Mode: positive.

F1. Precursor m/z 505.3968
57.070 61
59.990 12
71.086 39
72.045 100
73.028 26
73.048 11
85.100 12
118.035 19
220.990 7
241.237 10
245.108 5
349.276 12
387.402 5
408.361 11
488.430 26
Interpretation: By mass alone: 73.028 C3H5O2+, 72.045 C3H6NO+, 71.086 C5H11+, 57.070 C4H9+. No confident formula. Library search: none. Observed at 6.5 min.

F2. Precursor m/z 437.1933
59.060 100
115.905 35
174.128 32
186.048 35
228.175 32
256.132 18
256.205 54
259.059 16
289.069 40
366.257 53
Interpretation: Tentative composition C24H30NaO6+. A better scan would help confirm this. Some main peaks are unassigned, so the spectrum may be mixed. Observed at 6.5 min.

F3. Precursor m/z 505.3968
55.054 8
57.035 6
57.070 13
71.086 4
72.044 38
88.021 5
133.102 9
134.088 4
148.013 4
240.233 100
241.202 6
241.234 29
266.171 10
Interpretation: By mass alone: 133.102 C10H13+, 72.044 C3H6NO+, 57.070 C4H9+, 55.054 C4H7+. No confident formula. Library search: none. Observed at 6.5 min.

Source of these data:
Source: Tunicata
Mass spectrometer: 6545 Q-TOF LC/MS
Preparation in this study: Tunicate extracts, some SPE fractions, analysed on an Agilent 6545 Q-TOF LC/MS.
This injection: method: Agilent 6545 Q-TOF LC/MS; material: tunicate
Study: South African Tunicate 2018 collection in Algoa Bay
